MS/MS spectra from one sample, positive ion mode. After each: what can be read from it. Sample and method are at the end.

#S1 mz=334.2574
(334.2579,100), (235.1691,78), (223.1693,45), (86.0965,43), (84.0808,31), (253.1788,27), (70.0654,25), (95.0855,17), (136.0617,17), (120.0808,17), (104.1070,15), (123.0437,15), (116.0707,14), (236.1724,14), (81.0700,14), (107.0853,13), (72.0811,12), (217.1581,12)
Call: Ion formula probably C17H36NO5+. Eluted at 2.1 min.
Peaks:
- 334.2579: precursor
- 253.1788: C15H25O3+ (C2H11NO2 lost)
- 235.1691: C15H23O2+ (C2H13NO3 lost)
- 223.1693: C14H23O2+
- 217.1581: C15H21O+
- 123.0437: C7H7O2+
- 107.0853: C8H11+
- 95.0855: C7H11+
- 81.0700: C6H9+

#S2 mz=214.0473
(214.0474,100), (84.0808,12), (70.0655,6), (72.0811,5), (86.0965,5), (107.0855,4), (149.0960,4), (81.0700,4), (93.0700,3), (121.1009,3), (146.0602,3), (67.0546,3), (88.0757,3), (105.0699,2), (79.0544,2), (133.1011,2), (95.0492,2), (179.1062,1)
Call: Ion formula probably C10H9NNaO3+. Eluted at 2.0 min.

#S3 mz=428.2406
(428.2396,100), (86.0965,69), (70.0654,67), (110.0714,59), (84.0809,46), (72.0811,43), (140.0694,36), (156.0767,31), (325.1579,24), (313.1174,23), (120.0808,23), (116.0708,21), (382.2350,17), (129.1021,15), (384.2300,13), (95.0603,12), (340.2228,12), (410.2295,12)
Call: Losses from the precursor: H2O to 410.2295, CH2O2 to 382.2350. Fragments with one fitting formula: 120.0808 C8H10N+, 116.0708 C5H10NO2+, 95.0603 C5H7N2+, 86.0965 C5H12N+, 84.0809 C5H10N+, 72.0811 C4H10N+, 70.0654 C4H8N+. Eluted at 2.0 min.

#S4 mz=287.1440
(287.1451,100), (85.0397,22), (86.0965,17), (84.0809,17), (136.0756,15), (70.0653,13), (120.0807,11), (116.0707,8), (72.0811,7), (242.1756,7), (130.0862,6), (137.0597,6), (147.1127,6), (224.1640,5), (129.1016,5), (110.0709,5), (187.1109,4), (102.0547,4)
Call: Fragments with one fitting formula: 147.1127 C6H15N2O2+, 120.0807 C8H10N+, 116.0707 C5H10NO2+, 110.0709 C5H8N3+, 102.0547 C4H8NO2+, 86.0965 C5H12N+, 85.0397 C3H5N2O+, 84.0809 C5H10N+, 72.0811 C4H10N+, 70.0653 C4H8N+. Eluted at 2.0 min.

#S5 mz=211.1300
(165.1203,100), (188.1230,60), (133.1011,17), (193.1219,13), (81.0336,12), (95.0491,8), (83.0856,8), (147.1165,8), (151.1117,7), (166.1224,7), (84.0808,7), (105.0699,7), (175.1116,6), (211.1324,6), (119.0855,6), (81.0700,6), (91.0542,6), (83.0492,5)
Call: Ion formula probably C12H19O3+. Much of the strong signal is not assigned to this ion. Eluted at 2.0 min.

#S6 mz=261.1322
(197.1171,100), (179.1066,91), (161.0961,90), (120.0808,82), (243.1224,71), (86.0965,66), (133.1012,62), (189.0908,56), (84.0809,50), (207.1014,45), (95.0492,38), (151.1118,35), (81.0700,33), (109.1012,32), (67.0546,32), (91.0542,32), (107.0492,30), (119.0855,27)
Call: Losses from the precursor: H2O to 243.1224, 3 H2O to 207.1014, CH2O2 + H2O to 197.1171, C6H12O6 to 81.0700. Fragments with one fitting formula: 120.0808 C8H10N+, 119.0855 C9H11+, 109.1012 C8H13+, 91.0542 C7H7+, 86.0965 C5H12N+, 84.0809 C5H10N+, 81.0700 C6H9+, 67.0546 C5H7+. Eluted at 2.1 min.

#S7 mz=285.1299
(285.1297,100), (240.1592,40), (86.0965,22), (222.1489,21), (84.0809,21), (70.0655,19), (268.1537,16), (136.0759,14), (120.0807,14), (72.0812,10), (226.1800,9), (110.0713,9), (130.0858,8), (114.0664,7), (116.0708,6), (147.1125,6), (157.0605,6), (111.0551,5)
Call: Fragments with one fitting formula: 147.1125 C6H15N2O2+, 116.0708 C5H10NO2+, 84.0809 C5H10N+, 72.0812 C4H10N+, 70.0655 C4H8N+. Eluted at 2.1 min.

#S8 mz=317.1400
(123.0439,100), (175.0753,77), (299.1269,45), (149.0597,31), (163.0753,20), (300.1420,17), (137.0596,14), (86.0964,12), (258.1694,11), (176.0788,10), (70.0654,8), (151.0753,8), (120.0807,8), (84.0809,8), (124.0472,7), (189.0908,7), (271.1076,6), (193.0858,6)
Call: Fragments with one fitting formula: 120.0807 C8H10N+, 86.0964 C5H12N+, 84.0809 C5H10N+, 70.0654 C4H8N+. Eluted at 2.0 min.

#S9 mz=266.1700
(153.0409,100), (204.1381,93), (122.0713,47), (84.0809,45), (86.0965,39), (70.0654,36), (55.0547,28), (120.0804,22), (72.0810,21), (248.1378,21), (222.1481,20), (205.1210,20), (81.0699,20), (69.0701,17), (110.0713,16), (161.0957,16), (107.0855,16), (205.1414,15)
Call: Fragments with one fitting formula: 120.0804 C8H10N+, 107.0855 C8H11+, 86.0965 C5H12N+, 84.0809 C5H10N+, 81.0699 C6H9+, 72.0810 C4H10N+, 70.0654 C4H8N+, 69.0701 C5H9+, 55.0547 C4H7+. Eluted at 2.1 min.

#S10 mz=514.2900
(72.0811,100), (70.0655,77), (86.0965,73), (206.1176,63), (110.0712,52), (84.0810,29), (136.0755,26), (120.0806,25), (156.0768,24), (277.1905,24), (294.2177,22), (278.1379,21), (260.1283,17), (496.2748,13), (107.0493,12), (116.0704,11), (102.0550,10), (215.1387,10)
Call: Fragments with one fitting formula: 120.0806 C8H10N+, 116.0704 C5H10NO2+, 102.0550 C4H8NO2+, 86.0965 C5H12N+, 84.0810 C5H10N+, 72.0811 C4H10N+, 70.0655 C4H8N+. Eluted at 2.2 min.

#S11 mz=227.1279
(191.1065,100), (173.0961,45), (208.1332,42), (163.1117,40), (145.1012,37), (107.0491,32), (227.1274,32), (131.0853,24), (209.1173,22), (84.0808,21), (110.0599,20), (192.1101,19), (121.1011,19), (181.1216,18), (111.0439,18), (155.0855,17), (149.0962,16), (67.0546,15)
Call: Losses from the precursor: H2O to 209.1173, 2 H2O to 191.1065, 3 H2O to 173.0961, CH2O2 + H2O to 163.1117. Fragments with one fitting formula: 84.0808 C5H10N+, 67.0546 C5H7+. Eluted at 2.1 min.

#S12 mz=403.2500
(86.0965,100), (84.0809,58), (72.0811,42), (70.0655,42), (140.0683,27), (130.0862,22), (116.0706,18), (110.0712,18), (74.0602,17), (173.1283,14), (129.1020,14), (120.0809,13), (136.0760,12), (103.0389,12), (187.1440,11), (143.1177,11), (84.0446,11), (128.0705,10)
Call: Fragments with one fitting formula: 136.0760 C8H10NO+, 120.0809 C8H10N+, 116.0706 C5H10NO2+, 103.0389 C4H7O3+, 86.0965 C5H12N+, 84.0809 C5H10N+, 84.0446 C4H6NO+, 74.0602 C3H8NO+, 72.0811 C4H10N+, 70.0655 C4H8N+. Eluted at 2.0 min.

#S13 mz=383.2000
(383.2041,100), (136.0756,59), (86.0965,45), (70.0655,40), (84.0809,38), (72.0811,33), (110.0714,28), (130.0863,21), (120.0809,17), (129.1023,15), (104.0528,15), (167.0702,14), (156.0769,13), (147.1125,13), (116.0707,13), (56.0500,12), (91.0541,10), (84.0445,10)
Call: Fragments with one fitting formula: 147.1125 C6H15N2O2+, 120.0809 C8H10N+, 116.0707 C5H10NO2+, 91.0541 C7H7+, 86.0965 C5H12N+, 84.0809 C5H10N+, 84.0445 C4H6NO+, 72.0811 C4H10N+, 70.0655 C4H8N+, 56.0500 C3H6N+. Formula candidates: C19H31N2O4S+ (90% of fragment height). Eluted at 2.1 min.

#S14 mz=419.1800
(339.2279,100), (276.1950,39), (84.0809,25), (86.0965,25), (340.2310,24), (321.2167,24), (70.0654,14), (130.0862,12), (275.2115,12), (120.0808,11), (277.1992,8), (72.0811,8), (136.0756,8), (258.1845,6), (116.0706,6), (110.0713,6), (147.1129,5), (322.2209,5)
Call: Fragments with one fitting formula: 120.0808 C8H10N+, 116.0706 C5H10NO2+, 86.0965 C5H12N+, 84.0809 C5H10N+, 72.0811 C4H10N+, 70.0654 C4H8N+. Eluted at 2.0 min.

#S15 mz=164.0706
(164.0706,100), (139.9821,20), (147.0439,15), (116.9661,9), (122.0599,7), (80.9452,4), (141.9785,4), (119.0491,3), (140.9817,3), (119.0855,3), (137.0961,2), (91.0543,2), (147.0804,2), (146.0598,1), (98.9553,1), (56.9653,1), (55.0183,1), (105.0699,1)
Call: C9H10NO2+; most likely C9H9NO2 as [M+H]+. No structure assigned. Eluted at 2.2 min.

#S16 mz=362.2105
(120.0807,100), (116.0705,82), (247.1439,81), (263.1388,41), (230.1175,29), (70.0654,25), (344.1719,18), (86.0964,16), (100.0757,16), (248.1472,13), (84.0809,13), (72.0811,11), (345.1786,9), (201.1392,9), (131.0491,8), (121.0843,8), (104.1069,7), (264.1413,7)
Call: C16H32N3O4S+; most likely C16H31N3O4S as [M+H]+. No structure assigned. This scan alone may not settle the call. Eluted at 2.2 min.
Peaks:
- 247.1439: C14H19N2O2+
- 201.1392: C13H17N2+
- 131.0491: C9H7O+
- 120.0807: C8H10N+
- 116.0705: C5H10NO2+
- 104.1069: C5H14NO+
- 100.0757: C5H10NO+
- 86.0964: C5H12N+
- 84.0809: C5H10N+
- 72.0811: C4H10N+
- 70.0654: C4H8N+

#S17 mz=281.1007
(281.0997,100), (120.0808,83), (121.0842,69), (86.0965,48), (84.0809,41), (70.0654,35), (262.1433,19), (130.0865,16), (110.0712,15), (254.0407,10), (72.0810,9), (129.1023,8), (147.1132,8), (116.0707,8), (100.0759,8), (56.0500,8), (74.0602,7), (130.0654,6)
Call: Ion formula probably C10H13N6O4+. This spectrum alone may not be enough to confirm it. Eluted at 2.0 min.
Candidates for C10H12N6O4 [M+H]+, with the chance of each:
- 3-hydroxy-2-(7H-purin-6-ylcarbamoylamino)butanoic acid, CC(O)C(NC(=O)Nc1ncnc2nc[nH]c12)C(=O)O, p=39%
- not listed, p=61%
Peaks:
- 281.0997: precursor
- 116.0707: C5H10NO2+
- 110.0712: C5H8N3+
- 100.0759: C5H10NO+
- 84.0809: C5H10N+
- 74.0602: C3H8NO+
- 72.0810: C4H10N+
- 70.0654: C4H8N+
- 56.0500: C3H6N+

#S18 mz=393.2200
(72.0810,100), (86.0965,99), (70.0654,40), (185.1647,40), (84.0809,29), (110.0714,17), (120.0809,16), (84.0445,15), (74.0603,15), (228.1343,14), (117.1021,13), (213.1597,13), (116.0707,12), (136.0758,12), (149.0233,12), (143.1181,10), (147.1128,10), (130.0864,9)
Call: Fragments with one fitting formula: 147.1128 C6H15N2O2+, 120.0809 C8H10N+, 117.1021 C5H13N2O+, 116.0707 C5H10NO2+, 86.0965 C5H12N+, 84.0809 C5H10N+, 84.0445 C4H6NO+, 74.0603 C3H8NO+, 72.0810 C4H10N+, 70.0654 C4H8N+. Formula candidates: C21H33N2O3S+ (91% of fragment height). Eluted at 2.0 min.

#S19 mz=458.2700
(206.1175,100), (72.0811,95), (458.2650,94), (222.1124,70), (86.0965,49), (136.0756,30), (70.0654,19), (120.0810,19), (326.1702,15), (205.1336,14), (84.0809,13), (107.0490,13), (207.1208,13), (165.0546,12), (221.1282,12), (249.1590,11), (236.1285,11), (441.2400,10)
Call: Fragments with one fitting formula: 120.0810 C8H10N+, 86.0965 C5H12N+, 84.0809 C5H10N+, 72.0811 C4H10N+, 70.0654 C4H8N+. Formula candidates: C22H40N3O5S+ (94% of fragment height). Eluted at 2.1 min.

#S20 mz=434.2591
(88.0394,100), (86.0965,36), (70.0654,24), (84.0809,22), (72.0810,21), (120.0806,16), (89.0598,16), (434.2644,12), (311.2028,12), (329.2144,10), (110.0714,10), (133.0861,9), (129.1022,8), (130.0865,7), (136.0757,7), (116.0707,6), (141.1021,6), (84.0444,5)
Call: Fragments with one fitting formula: 130.0865 C6H12NO2+, 120.0806 C8H10N+, 116.0707 C5H10NO2+, 89.0598 C4H9O2+, 88.0394 C3H6NO2+, 86.0965 C5H12N+, 84.0809 C5H10N+, 84.0444 C4H6NO+, 72.0810 C4H10N+, 70.0654 C4H8N+. Eluted at 2.1 min.

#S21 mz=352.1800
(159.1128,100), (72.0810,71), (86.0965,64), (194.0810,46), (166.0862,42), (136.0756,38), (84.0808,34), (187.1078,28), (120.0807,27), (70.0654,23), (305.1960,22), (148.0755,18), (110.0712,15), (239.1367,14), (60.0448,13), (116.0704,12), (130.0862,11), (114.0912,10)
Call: Fragments with one fitting formula: 120.0807 C8H10N+, 116.0704 C5H10NO2+, 86.0965 C5H12N+, 84.0808 C5H10N+, 72.0810 C4H10N+, 70.0654 C4H8N+, 60.0448 C2H6NO+. Eluted at 2.0 min.

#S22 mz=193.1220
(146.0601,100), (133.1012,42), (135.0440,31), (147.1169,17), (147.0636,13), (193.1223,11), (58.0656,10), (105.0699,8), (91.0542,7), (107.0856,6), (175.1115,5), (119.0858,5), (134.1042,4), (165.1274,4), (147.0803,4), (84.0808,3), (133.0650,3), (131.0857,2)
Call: The ion is C12H17O2+. Eluted at 2.2 min.

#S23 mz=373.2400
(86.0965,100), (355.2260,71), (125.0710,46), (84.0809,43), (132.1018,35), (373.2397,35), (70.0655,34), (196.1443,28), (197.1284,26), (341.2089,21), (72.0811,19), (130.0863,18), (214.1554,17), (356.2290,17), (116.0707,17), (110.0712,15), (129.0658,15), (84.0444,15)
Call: Fragments with one fitting formula: 129.0658 C5H9N2O2+, 116.0707 C5H10NO2+, 86.0965 C5H12N+, 84.0809 C5H10N+, 84.0444 C4H6NO+, 72.0811 C4H10N+, 70.0655 C4H8N+. Eluted at 2.1 min.

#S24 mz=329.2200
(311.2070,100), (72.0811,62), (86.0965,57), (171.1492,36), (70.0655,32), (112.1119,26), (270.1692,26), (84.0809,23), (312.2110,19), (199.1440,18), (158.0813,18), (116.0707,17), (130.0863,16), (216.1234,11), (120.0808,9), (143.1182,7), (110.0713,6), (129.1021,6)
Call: Fragments with one fitting formula: 143.1182 C7H15N2O+, 120.0808 C8H10N+, 116.0707 C5H10NO2+, 112.1119 C7H14N+, 86.0965 C5H12N+, 84.0809 C5H10N+, 72.0811 C4H10N+, 70.0655 C4H8N+. Formula candidates: C15H29N4O4+ (95% of fragment height). Eluted at 2.1 min.

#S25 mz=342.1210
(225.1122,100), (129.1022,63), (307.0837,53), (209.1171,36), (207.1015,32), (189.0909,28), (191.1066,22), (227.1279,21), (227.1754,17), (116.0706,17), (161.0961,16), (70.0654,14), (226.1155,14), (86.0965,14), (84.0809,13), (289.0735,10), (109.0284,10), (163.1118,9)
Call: Ion formula probably C12H24NO8S+. Much of the strong signal is not assigned to this ion. Eluted at 2.2 min.

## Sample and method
Source: Mus musculus
Instrument: Q Exactive
Preparation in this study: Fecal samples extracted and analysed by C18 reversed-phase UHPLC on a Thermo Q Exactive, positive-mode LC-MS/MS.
Sample: strain: C57BL/6N; method: C18 RP UHPLC, Q Exactive, positive mode; latitude and longitude as deposited: 42.06 N, 87.67 W; treatment: control (no sleep disruption); medium: regular chow diet; time: before sleep disruption; material: feces
Data set: ONR MouseStudy
